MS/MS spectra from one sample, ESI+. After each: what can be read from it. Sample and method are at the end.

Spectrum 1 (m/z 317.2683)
- Short (up to 10%): 89.0588, 96.0886, 99.1175 [C7H15+], 112.1224, 123.1214, 151.1474 [C11H19+], 208.2175, 226.2245, 243.2335 [C15H31O2+ (loss of C3H6O2)], 317.2639
- Medium (10 to 50%): 95.0849 [C7H11+], 97.1014 [C7H13+], 109.1023 [C8H13+], 111.1193, 125.1319 [C9H17+], 133.0872, 137.1333 [C10H17+], 151.0968 [C6H15O4+], 207.2111 [C15H27+], 225.2225 [C15H29O+ (loss of C3H8O3)], 300.2580
- Tall (over 50%): 299.2587 [C18H35O3+ (loss of H2O)]
Annotation?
Likely the lipid MG 15:0 (C18H36O4, [M+H]+). RT 6.7 min.

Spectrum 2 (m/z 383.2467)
- Short (up to 10%): 89.0586 [C4H9O2+]
- Medium (10 to 50%): 187.0266 [C4H11O6S+], 303.2869 [C18H39O3+ (loss of SO3)]
- Tall (over 50%): 107.0705 [C4H11O3+]
Annotation?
Likely 2-(2-tetradecoxyethoxy)ethyl hydrogen sulfate, CCCCCCCCCCCCCCOCCOCCOS(=O)(=O)O or a close isomer (C18H38O6S, [M+H]+). RT 6.6 min.
Structure candidates for C18H38O6S [M+H]+, most likely first: 2-(2-tetradecoxyethoxy)ethyl hydrogen sulfate, CCCCCCCCCCCCCCOCCOCCOS(=O)(=O)O, p=0.74; not listed, p=0.26

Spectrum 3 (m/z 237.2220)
- Short (up to 10%): 95.0889, 97.0637 [C6H9O+], 111.0750, 121.0999 [C9H13+], 122.1074, 133.0990, 135.1153 [C10H15+], 137.1302, 153.1297, 163.1498, 173.9813, 176.1505, 177.1635 [C13H21+ (loss of C3H8O)], 217.2063, 220.2164, 235.2148
- Medium (10 to 50%): 109.1008 [C8H13+], 219.2089 [C16H27+ (loss of H2O)]
- Tall (over 50%): 237.2222
Annotation?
Ion C16H29O+, likely [M+H]+ of C16H28O; structure open. RT 6.8 min.

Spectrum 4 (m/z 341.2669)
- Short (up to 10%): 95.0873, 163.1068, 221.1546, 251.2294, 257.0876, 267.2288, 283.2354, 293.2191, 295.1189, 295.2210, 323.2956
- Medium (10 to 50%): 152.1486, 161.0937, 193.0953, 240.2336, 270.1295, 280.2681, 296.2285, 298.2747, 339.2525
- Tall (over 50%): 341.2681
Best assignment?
Ion formula probably C20H37O4+. A better scan would help confirm this. RT 6.8 min.

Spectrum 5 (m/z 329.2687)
- Short (up to 10%): 95.0848 [C7H11+], 109.1017 [C8H13+], 121.1024, 123.1178 [C9H15+], 149.1332 [C11H17+], 163.1474 [C12H19+], 167.1438 [C11H19O+], 220.2152
- Medium (10 to 50%): 135.1178 [C10H15+], 219.2119 [C16H27+], 238.2260, 255.2313 [C16H31O2+ (loss of C3H6O2)], 311.2578 [C19H35O3+ (loss of H2O)], 312.2607, 329.2693 [C19H37O4+ precursor]
- Tall (over 50%): 237.2221 [C16H29O+ (loss of C3H8O3)]
Best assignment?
Likely the lipid MG 16:1 (C19H36O4, [M+H]+). RT 6.7 min.

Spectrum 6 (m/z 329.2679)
- Short (up to 10%): 95.0847 [C7H11+], 97.0655 [C6H9O+], 109.1012 [C8H13+], 111.0822, 137.1341, 149.1330 [C11H17+], 220.2179
- Medium (10 to 50%): 121.1018 [C9H13+], 219.2100 [C16H27+], 238.2273, 255.2306 [C16H31O2+ (loss of C3H6O2)], 312.2627, 329.2676 [C19H37O4+ precursor]
- Tall (over 50%): 237.2216 [C16H29O+ (loss of C3H8O3)], 311.2578 [C19H35O3+ (loss of H2O)]
Which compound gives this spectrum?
Likely the lipid MG 16:1 (C19H36O4, [M+H]+). RT 6.6 min.

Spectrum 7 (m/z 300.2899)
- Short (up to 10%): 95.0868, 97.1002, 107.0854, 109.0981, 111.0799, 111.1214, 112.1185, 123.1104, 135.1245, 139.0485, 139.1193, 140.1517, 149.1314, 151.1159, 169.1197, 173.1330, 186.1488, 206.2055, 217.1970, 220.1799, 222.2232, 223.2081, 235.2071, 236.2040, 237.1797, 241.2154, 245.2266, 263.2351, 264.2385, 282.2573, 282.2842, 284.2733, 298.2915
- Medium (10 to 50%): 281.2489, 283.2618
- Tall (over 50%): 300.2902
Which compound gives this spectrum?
Ion formula C18H38NO2+; adduct and structure open. RT 6.7 min.

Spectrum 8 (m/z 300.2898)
- Short (up to 10%): 95.0848 [C7H11+], 109.0997 [C8H13+], 245.2258, 263.2388, 281.2489, 282.2800 [C18H36NO+ (loss of H2O)], 283.2636 [C18H35O2+ (loss of NH3)], 284.2662
- Tall (over 50%): 300.2895 [C18H38NO2+ precursor]
Identity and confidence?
Tentatively Palmitoylethanolamide, CCCCCCCCCCCCCCCC(=O)NCCO or a related isomer (C18H37NO2, [M+H]+). Likely class: Organonitrogen compounds. RT 6.8 min.
Structure candidates for C18H37NO2 [M+H]+, most likely first: Palmitoylethanolamide, CCCCCCCCCCCCCCCC(=O)NCCO, p=0.69; 2-aminoethyl hexadecanoate, CCCCCCCCCCCCCCCC(=O)OCCN, p=0.04; not listed, p=0.27

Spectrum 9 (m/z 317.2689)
- Short (up to 10%): 111.1188, 125.1353, 151.1513, 208.2135, 226.2281, 317.2723
- Medium (10 to 50%): 95.0863 [C7H11+], 97.1023 [C7H13+], 109.1011 [C8H13+], 123.1174 [C9H15+], 137.1335 [C10H17+], 207.2129, 225.2216 [C15H29O+ (loss of C3H8O3)], 300.2622
- Tall (over 50%): 299.2588 [C18H35O3+ (loss of H2O)]
What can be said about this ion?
Likely the lipid MG 15:0 (C18H36O4, [M+H]+). RT 6.8 min.

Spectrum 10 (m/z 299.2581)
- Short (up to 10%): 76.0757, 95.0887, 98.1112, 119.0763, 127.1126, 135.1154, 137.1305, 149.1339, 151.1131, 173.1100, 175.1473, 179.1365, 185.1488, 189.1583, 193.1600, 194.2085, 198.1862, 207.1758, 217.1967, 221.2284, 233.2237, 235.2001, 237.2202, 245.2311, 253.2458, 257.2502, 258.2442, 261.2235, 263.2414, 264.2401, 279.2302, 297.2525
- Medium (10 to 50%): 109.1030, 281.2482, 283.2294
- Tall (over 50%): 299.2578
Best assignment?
Ion formula C18H35O3+; adduct and structure open. RT 6.7 min.

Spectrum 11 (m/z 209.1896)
- Short (up to 10%): 99.0805 [C6H11O+], 101.0936, 107.0857 [C8H11+], 121.0951, 125.1326 [C9H17+ (loss of C5H8O)], 192.1849
- Medium (10 to 50%): 135.1196, 191.1783 [C14H23+ (loss of H2O)]
- Tall (over 50%): 209.1886 [C14H25O+ precursor]
Annotation?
Ion C14H25O+, likely [M+H]+ of C14H24O; structure open. RT 6.6 min.

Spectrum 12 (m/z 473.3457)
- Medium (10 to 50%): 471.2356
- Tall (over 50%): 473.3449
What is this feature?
Ion formula C24H50NaO7+; adduct and structure open. This ion alone may not settle the call. RT 6.7 min.

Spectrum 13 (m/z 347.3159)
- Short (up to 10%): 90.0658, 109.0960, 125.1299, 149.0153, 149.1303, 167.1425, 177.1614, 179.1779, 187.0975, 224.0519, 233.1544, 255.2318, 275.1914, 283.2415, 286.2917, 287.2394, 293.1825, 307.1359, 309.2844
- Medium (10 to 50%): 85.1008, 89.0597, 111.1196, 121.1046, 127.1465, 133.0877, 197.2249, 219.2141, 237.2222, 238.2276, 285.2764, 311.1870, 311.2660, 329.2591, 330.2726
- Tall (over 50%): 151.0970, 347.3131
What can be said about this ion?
Ion C20H43O4+, likely [M+H]+ of C20H42O4; structure open. RT 6.8 min.

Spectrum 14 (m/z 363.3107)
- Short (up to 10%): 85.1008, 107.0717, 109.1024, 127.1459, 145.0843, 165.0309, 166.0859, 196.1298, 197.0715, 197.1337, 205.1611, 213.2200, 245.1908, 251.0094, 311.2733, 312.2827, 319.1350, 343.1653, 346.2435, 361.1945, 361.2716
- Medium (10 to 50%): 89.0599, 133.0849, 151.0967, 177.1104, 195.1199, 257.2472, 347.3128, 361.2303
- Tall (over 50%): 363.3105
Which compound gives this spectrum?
Ion formula C20H43O5+; adduct and structure open. RT 6.7 min.

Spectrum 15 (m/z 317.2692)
- Short (up to 10%): 111.1164 [C8H15+], 149.0612, 151.1466 [C11H19+], 152.1494, 197.2278, 208.2151, 243.2301 [C15H31O2+ (loss of C3H6O2)], 246.2411, 275.2013, 299.1263
- Medium (10 to 50%): 95.0839, 97.1020 [C7H13+], 109.1010 [C8H13+], 123.1180, 125.1326 [C9H17+], 137.1339, 207.2141, 225.2211 [C15H29O+ (loss of C3H8O3)], 226.2225, 300.2626
- Tall (over 50%): 299.2577 [C18H35O3+ (loss of H2O)]
Identity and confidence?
Tentatively the lipid MG 15:0 (C18H36O4, [M+H]+). A better scan would help confirm this. RT 6.8 min.

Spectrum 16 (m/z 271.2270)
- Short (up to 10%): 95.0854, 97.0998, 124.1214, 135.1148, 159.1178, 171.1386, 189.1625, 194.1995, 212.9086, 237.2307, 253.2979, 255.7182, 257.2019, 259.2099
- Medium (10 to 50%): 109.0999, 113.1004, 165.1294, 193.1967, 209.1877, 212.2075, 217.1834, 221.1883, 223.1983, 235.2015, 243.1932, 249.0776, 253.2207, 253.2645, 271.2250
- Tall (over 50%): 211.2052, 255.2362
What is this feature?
Ion C16H31O3+, likely [M+H]+ of C16H30O3; structure open. RT 6.7 min.

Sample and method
Organism: Homo sapiens
MS platform: maXis
Preparation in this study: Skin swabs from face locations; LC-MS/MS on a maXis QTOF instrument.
Time: day 14, 88 hours after use
Treatment: Colgate facial cleanser
Material: facial skin swab
Project: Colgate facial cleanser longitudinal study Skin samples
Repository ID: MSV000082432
